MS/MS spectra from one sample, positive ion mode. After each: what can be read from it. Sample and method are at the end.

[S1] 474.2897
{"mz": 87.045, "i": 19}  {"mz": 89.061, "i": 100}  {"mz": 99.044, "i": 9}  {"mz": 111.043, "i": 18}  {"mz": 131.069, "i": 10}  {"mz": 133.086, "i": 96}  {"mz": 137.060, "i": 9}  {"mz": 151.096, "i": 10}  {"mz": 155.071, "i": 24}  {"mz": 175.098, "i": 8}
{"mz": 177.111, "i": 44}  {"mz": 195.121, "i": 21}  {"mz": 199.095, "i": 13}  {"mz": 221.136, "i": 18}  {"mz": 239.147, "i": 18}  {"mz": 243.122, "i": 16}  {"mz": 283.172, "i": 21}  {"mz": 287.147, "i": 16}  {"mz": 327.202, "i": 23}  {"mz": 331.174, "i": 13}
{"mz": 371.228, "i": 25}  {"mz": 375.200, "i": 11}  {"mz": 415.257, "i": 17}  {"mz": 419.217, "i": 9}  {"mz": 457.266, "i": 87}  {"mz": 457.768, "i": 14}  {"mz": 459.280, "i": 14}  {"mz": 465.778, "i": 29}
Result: Losses from the precursor: NH3 to 457.266. Small ions: 89.061 C4H9O2+, 87.045 C4H7O2+. Commonly read as 89.061 (polyethylene glycol unit), though other structures fit. No confident formula. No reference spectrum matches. RT = 161 s

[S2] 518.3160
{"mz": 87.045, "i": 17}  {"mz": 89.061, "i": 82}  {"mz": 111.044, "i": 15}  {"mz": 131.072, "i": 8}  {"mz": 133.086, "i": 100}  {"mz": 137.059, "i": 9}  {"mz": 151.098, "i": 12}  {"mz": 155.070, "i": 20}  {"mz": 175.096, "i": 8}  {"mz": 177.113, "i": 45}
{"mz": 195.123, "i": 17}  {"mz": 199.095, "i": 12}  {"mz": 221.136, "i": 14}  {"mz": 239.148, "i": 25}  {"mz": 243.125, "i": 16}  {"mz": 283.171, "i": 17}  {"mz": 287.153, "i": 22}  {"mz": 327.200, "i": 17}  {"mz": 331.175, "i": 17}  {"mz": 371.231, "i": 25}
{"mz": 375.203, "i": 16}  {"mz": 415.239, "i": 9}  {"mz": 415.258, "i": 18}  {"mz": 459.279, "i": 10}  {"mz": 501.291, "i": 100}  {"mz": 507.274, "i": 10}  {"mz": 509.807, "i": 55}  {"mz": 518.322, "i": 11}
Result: Best ion formula, uncertain: C22H48NO12+. RT = 161 s.
Structure candidates for C22H47NO12 [M+H]+, most likely first: NOCCOCCOCCOCCOCCOCCOCCOCCOCCOCCOCCO 19%; not listed 81%
Peaks: 87.045 = C4H7O2+; 89.061 = C4H9O2+; 111.044 = C6H7O2+; 131.072 = C6H11O3+; 133.086 = C6H13O3+; 151.098 = C6H15O4+; 155.070 = C8H11O3+; 175.096 = C8H15O4+; 177.113 = C8H17O4+; 195.123 = C8H19O5+; 239.148 = C10H23O6+; 243.125 = C12H19O5+; 283.171 = C19H23O2+; 371.231 = C16H35O9+; 459.279 = C20H43O11+; 501.291 = C22H45O12+; 518.322 = C22H48NO12+ precursor

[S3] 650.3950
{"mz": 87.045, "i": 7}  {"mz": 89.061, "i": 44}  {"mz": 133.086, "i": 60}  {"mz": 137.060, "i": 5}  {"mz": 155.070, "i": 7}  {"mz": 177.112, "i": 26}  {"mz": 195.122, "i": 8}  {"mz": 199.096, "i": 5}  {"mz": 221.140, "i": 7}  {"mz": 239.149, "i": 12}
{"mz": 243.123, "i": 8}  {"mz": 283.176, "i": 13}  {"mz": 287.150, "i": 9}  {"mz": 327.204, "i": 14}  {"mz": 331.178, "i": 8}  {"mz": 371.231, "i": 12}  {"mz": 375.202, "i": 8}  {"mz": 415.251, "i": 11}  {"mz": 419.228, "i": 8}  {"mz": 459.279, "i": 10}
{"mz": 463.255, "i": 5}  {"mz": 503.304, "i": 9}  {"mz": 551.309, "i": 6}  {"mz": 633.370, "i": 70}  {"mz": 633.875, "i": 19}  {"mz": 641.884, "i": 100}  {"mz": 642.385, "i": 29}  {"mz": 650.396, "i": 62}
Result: Losses from the precursor: NH3 to 633.370. Small ions: 89.061 C4H9O2+, 87.045 C4H7O2+. Commonly read as 89.061 (polyethylene glycol unit), though other structures fit. No confident formula. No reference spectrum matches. RT = 161 s

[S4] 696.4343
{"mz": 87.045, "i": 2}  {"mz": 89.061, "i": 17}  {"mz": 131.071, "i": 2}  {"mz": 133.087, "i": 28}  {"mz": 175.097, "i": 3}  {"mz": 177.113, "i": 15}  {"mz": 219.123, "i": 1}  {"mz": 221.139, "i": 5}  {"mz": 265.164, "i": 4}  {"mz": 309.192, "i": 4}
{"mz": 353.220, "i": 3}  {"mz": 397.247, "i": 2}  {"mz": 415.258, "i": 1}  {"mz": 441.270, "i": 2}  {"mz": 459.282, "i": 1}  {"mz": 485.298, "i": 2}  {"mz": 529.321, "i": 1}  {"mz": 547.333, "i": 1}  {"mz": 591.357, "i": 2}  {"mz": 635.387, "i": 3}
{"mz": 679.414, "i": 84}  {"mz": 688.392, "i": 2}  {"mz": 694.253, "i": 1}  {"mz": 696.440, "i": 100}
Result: Likely HO-PEG15-OH, OCCOCCOCCOCCOCCOCCOCCOCCOCCOCCOCCOCCOCCOCCOCCO (C30H62O16, [M+NH4]+). Likely class: Organooxygen compounds. RT = 161 s.
Structure candidates for C30H62O16 [M+NH4]+, most likely first: HO-PEG15-OH, OCCOCCOCCOCCOCCOCCOCCOCCOCCOCCOCCOCCOCCOCCOCCO 74%; not listed 26%
Peaks: 89.061 = C4H9O2+ (piece *CCOCCO); 133.087 = C6H13O3+ (piece *CCOCCOCCO); 177.113 = C8H17O4+ (piece *CCOCCOCCOCCO); 221.139 = C10H21O5+ (piece *CCOCCOCCOCCOCCO); 265.164 = C12H25O6+ (piece *CCOCCOCCOCCOCCOCCO); 309.192 = C14H29O7+ (piece *CCOCCOCCOCCOCCOCCOCCO); 679.414 = C30H63O16+; 696.440 = C30H66NO16+ precursor

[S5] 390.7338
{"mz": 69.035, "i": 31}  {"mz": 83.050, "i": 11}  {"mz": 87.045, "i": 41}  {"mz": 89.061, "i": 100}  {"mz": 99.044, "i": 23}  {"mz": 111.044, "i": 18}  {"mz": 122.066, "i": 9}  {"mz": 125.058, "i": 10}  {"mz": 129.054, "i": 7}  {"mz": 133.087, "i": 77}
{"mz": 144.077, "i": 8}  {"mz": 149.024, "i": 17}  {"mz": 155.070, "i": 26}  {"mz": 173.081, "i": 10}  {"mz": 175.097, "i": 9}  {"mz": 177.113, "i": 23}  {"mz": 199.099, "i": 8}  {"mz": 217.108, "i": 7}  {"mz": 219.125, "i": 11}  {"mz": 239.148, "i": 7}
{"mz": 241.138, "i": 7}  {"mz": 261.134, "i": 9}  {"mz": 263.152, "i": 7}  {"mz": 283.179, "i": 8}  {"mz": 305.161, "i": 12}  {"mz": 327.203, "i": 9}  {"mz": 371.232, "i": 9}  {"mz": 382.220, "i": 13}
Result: Small ions: 89.061 C4H9O2+, 87.045 C4H7O2+, 69.035 C4H5O+. Commonly read as 89.061 (polyethylene glycol unit), though other structures fit. No confident formula. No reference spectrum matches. RT = 162 s

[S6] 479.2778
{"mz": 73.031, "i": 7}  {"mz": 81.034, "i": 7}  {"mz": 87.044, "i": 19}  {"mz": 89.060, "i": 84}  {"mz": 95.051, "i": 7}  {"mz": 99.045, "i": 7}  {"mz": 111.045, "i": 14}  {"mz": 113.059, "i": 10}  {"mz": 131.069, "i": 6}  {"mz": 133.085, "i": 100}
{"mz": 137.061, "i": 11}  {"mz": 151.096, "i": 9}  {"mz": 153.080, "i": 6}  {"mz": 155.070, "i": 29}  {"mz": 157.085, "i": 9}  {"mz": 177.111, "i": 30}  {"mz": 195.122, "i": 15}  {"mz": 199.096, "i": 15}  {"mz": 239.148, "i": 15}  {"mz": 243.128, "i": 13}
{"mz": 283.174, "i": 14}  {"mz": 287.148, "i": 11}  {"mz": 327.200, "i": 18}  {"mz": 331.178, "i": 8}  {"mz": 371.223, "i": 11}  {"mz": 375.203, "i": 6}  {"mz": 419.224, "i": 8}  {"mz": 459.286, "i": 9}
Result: Small ions: 111.045 C6H7O2+, 95.051 C6H7O+, 89.060 C4H9O2+, 87.044 C4H7O2+. Commonly read as 89.060 (polyethylene glycol unit), though other structures fit. No confident formula. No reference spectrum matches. RT = 162 s

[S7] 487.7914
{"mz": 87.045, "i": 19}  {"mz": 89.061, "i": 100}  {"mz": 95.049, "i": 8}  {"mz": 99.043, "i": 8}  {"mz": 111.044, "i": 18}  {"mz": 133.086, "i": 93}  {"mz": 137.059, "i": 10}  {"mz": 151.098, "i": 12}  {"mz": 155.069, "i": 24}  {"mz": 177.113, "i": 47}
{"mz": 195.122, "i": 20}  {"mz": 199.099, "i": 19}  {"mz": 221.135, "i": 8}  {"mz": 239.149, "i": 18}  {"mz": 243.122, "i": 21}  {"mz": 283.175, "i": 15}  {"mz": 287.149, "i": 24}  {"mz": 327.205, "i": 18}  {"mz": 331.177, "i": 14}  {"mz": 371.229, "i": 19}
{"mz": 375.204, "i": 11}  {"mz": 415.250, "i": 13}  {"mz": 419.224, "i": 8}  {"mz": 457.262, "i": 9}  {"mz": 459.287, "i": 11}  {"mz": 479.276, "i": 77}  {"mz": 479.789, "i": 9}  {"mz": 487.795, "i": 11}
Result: Small ions: 89.061 C4H9O2+, 87.045 C4H7O2+. Commonly read as 89.061 (polyethylene glycol unit), though other structures fit. No confident formula. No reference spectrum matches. RT = 162 s

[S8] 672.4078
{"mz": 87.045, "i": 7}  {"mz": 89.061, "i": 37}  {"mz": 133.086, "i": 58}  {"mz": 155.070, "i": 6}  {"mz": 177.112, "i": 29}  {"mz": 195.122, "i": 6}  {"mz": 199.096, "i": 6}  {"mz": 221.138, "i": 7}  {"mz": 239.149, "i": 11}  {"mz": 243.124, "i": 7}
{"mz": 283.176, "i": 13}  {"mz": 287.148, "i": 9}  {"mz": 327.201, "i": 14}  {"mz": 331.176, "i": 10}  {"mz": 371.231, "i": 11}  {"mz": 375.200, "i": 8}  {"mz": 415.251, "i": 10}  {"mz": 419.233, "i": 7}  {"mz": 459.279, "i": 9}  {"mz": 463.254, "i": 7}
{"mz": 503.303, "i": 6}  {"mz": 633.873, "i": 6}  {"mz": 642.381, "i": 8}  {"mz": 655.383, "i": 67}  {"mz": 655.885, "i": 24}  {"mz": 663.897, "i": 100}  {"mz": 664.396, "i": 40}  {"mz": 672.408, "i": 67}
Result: Losses from the precursor: NH3 to 655.383. Small ions: 89.061 C4H9O2+, 87.045 C4H7O2+. Commonly read as 89.061 (polyethylene glycol unit), though other structures fit. No confident formula. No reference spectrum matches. RT = 162 s

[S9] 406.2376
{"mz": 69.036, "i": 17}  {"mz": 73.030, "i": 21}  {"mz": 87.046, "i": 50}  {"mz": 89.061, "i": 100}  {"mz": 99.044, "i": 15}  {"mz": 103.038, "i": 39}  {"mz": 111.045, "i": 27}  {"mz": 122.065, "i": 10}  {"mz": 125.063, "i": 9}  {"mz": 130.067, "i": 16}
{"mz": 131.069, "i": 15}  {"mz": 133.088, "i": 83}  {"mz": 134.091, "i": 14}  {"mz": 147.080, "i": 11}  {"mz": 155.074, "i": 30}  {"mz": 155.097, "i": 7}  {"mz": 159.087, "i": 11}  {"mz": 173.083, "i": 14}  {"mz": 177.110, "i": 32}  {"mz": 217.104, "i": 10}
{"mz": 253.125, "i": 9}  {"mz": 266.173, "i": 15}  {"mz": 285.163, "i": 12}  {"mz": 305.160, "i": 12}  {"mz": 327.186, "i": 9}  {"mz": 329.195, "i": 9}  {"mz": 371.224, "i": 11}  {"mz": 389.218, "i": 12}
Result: Small ions: 103.038 C4H7O3+, 89.061 C4H9O2+, 87.046 C4H7O2+, 73.030 C3H5O2+. Commonly read as 89.061 (polyethylene glycol unit), though other structures fit. No confident formula. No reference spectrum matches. RT = 163 s

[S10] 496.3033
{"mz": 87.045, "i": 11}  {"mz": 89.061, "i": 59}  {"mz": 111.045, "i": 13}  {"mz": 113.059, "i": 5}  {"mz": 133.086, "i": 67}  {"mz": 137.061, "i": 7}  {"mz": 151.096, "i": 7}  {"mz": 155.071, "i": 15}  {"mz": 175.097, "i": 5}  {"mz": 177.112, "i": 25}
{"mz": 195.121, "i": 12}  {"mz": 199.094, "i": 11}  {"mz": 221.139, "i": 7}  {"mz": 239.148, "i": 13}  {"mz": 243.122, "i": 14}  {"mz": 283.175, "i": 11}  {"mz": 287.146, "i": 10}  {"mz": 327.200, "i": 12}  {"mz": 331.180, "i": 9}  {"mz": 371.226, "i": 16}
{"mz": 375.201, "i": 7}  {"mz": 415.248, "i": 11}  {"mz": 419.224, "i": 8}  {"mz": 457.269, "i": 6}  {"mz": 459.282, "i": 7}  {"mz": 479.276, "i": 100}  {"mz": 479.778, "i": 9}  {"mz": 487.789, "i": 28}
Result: Small ions: 89.061 C4H9O2+, 87.045 C4H7O2+. Commonly read as 89.061 (polyethylene glycol unit), though other structures fit. Formula candidates: C25H42N3O7+ (score 0.11, explains 83%). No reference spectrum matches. RT = 163 s

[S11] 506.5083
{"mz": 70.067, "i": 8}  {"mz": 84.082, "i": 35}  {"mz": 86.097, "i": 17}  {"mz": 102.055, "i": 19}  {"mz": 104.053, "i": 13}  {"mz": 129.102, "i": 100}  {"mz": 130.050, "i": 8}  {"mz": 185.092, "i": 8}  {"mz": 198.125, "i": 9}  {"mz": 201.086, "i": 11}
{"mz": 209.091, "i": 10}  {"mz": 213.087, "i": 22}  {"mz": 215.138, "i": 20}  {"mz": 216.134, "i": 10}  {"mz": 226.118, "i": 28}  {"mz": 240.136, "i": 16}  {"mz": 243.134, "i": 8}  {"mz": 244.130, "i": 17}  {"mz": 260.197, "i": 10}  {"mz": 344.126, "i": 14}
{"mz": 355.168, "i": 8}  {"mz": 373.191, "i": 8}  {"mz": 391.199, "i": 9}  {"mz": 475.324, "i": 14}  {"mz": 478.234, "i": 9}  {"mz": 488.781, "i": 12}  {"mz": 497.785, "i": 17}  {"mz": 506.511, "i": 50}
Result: Small ions: 102.055 C4H8NO2+, 86.097 C5H12N+, 84.082 C5H10N+. Commonly read as 86.097 (leucine or isoleucine immonium), 84.082 (lysine or pipecolate immonium), though other structures fit. No confident formula. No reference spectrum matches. RT = 163 s

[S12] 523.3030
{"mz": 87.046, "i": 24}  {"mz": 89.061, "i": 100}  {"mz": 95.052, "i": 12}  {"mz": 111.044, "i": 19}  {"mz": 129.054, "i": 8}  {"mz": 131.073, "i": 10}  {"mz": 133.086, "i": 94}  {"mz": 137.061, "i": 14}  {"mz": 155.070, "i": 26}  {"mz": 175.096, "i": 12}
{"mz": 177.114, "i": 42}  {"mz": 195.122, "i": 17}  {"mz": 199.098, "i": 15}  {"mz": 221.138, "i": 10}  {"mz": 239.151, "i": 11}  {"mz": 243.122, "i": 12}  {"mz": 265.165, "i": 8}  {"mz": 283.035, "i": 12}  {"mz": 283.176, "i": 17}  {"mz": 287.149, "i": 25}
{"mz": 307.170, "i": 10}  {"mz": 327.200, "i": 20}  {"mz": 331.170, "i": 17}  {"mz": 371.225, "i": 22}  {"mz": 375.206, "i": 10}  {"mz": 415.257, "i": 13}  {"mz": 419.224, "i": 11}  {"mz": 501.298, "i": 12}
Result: Small ions: 89.061 C4H9O2+. Commonly read as 89.061 (polyethylene glycol unit), though other structures fit. No confident formula. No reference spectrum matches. RT = 163 s

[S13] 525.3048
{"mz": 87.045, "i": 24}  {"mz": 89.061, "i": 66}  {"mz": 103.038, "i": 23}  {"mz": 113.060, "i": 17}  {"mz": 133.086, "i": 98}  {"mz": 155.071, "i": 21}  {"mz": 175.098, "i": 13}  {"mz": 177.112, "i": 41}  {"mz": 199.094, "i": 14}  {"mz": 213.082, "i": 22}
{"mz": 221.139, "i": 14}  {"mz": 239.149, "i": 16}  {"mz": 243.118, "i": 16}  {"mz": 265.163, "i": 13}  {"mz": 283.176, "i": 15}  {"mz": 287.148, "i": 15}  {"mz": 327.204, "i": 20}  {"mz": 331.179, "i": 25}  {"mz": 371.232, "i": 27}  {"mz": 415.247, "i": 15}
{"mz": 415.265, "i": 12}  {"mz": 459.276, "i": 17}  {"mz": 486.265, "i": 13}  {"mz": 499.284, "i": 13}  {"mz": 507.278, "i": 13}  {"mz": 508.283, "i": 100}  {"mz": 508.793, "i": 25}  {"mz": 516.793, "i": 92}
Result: Losses from the precursor: NH3 to 508.283. Small ions: 103.038 C4H7O3+, 89.061 C4H9O2+, 87.045 C4H7O2+. Commonly read as 89.061 (polyethylene glycol unit), though other structures fit. No confident formula. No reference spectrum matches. RT = 163 s

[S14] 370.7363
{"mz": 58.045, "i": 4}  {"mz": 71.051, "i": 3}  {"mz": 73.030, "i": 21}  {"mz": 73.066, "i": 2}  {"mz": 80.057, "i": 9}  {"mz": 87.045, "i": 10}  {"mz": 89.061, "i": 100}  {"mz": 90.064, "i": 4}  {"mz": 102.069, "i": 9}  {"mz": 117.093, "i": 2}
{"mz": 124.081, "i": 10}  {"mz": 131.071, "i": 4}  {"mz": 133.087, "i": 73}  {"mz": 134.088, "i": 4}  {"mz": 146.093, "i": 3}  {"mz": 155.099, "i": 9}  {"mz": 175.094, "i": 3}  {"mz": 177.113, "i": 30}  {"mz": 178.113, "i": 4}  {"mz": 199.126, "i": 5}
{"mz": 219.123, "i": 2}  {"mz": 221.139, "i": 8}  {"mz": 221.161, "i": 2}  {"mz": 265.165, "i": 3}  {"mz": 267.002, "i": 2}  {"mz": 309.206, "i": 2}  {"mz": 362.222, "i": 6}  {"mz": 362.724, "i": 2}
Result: Small ions: 89.061 C4H9O2+, 87.045 C4H7O2+. Commonly read as 89.061 (polyethylene glycol unit), though other structures fit. No confident formula. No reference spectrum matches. RT = 164 s

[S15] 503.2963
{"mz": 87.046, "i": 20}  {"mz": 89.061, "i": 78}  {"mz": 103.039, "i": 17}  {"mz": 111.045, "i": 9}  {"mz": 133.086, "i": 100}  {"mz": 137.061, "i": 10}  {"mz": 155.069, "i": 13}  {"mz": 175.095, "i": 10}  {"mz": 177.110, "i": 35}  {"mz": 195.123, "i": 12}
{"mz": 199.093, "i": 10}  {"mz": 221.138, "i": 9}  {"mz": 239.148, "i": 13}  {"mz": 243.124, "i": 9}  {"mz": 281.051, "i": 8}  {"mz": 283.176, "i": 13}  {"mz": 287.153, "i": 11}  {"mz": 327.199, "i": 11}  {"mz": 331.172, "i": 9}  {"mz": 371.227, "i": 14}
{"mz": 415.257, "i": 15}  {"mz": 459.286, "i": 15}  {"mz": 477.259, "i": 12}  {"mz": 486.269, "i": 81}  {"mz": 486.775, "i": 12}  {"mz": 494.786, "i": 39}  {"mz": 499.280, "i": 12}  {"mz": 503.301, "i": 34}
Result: Small ions: 103.039 C4H7O3+, 89.061 C4H9O2+, 87.046 C4H7O2+. Commonly read as 89.061 (polyethylene glycol unit), though other structures fit. No confident formula. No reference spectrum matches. RT = 164 s

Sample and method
Organism or sample type: Homo sapiens
MS platform: Q-Tof Premier
Study design: Serum metabolomics of human samples analysed by LC-MS on a Q-Tof Premier.
Material: serum
Method: Q-Tof Premier
Title: serum metabolomics
MassIVE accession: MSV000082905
